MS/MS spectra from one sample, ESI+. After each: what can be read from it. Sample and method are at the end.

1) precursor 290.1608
55.0539 32
57.0334 55 C3H5O+
59.0499 25
59.0717 12
60.0809 202 C3H10N+
85.0285 999 C4H5O2+
101.0599 188 C5H9O2+
103.0391 105 C4H7O3+
129.0552 330 C6H9O3+
144.1006 48
158.0598 12
164.8711 13
174.8787 13
187.0323 16
213.0741 199
231.0838 17
244.0845 15
290.1591 195 C13H24NO6+ precursor
Call: Tentatively the lipid CAR 6:1;O2 (C13H23NO6, [M+H]+). Confidence 0.72.

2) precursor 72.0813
42.0343 653 C2H4N+ loss of C2H6
42.1323 48
44.0501 119 C2H6N+ loss of C2H4
53.0393 46
54.0347 44
55.0547 697 C4H7+ loss of NH3
55.9347 174
56.0496 722 C3H6N+ loss of CH4
57.0574 999
57.0940 11
72.0815 285 C4H10N+ precursor
Call: C4H10N+; most likely C4H9N as [M+H]+. No structure assigned. Confidence 0.97.

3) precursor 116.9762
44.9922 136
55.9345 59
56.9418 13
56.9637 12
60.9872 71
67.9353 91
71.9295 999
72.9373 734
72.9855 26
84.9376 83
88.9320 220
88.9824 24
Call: Reads as inorganic or metal-containing ion. Confidence 0.80.

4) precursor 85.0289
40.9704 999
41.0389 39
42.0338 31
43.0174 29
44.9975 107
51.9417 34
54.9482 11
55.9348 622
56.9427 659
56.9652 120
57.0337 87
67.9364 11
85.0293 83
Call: The ion is C4H5O2+. Possibly formed in the source. Some main peaks are unassigned, so the spectrum may be mixed.

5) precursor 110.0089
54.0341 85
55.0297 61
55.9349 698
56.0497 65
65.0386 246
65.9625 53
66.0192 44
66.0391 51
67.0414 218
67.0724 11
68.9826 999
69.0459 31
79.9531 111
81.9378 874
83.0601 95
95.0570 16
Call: Reads as inorganic or metal-containing ion. Confidence 0.80.

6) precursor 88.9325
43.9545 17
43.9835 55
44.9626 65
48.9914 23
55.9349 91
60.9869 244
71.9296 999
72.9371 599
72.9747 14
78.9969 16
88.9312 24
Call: Reads as inorganic or metal-containing ion. Confidence 0.80.

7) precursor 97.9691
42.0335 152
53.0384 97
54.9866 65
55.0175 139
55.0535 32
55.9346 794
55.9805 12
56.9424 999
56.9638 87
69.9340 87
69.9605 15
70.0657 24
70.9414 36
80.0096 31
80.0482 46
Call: Reads as inorganic or metal-containing ion. Confidence 0.80.

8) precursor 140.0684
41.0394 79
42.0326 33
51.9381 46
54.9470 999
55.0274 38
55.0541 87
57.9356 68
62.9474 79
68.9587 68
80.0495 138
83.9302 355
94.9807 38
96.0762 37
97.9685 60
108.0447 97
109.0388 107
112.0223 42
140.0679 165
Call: Fragments with one fitting formula: 55.0541 C4H7+.

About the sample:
Source: Homo sapiens
MS platform: 6545 Q-TOF LC/MS
Study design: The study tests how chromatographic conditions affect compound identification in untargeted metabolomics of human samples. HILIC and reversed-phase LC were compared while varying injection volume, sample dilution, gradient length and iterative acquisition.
Dose: 10 uL injection
Project: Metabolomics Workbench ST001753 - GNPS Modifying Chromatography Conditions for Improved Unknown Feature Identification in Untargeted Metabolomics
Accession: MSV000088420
